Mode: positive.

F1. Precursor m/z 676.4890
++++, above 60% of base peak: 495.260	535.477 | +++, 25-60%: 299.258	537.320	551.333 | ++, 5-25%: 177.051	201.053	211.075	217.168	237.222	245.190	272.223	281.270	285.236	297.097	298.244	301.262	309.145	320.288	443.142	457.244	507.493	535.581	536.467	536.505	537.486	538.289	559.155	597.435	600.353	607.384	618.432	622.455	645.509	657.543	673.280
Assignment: Best ion formula, uncertain: C36H71NO8P+. Elutes at 11.5 min.

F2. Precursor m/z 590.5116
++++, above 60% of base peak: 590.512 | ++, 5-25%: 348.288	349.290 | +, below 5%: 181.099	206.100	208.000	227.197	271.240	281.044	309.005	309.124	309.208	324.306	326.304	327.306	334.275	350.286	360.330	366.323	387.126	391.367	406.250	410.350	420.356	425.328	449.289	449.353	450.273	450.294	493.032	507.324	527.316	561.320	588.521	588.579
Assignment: The ion is C35H69NNaO4+. This ion alone may not settle the call. Elutes at 11.2 min.

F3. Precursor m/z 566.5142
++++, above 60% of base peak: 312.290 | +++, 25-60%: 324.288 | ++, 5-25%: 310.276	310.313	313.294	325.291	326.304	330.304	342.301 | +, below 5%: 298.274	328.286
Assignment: Best ion formula, uncertain: C35H68NO4+. This ion alone may not settle the call. Confidence 0.59. Elutes at 10.8 min.
Peak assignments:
298.274 C18H36NO2+
312.290 C19H38NO2+
324.288 C20H38NO2+
326.304 C20H40NO2+
342.301 C20H40NO3+

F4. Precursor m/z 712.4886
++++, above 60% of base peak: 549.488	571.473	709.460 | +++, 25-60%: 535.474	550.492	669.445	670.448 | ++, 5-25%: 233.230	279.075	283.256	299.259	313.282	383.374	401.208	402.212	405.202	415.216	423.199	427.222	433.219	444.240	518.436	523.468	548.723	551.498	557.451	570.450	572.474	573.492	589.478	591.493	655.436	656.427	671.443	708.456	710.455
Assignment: Ion C37H72NNaO8P+, likely [M+Na]+ of C37H72NO8P; structure open. Confidence 0.75. Elutes at 12.1 min.
Peak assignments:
299.259 C18H35O3+
427.222 C20H37NaO6P+
518.436 C36H56NO+
523.468 C31H64NaO4+
535.474 C34H63O4+
549.488 C35H65O4+
551.498 C33H68NaO4+
557.451 C34H62NaO4+
589.478 C35H66NaO5+
591.493 C35H68NaO5+
656.427 C33H64NNaO8P+
669.445 C35H67NaO8P+

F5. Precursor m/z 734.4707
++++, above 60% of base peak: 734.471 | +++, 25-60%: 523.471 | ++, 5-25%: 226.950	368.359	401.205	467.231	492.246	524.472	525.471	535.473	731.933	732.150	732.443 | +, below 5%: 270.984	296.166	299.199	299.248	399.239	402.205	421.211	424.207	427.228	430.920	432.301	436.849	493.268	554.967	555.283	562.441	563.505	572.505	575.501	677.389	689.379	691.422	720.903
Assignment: Probably PE 34:4, C39H70NO8P, as [M+Na]+. This ion alone may not settle the call. Confidence 0.70. Elutes at 12.1 min.
Peak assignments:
401.205 C18H35NaO6P+
421.211 C21H35NaO5P+
492.246 C24H40NNaO6P+
493.268 C25H43NaO6P+
535.473 C34H63O4+
563.505 C36H67O4+
734.471 precursor

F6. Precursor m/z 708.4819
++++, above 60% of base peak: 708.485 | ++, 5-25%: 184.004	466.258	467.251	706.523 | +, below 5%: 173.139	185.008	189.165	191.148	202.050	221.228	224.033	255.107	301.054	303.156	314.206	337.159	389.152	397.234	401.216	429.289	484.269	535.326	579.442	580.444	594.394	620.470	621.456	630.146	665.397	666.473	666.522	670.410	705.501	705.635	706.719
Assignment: Mass differences fit C2H2O to 666.473. Elutes at 10.8 min.

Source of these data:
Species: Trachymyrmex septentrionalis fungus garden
MS platform: maXis
Study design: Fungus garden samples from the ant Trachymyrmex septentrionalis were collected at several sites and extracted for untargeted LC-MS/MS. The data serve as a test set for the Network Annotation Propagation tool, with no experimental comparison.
This injection: method: C18 reversed phase, ESI, maXis Q-TOF; extract: dichloromethane/methanol; material: fungus garden
Data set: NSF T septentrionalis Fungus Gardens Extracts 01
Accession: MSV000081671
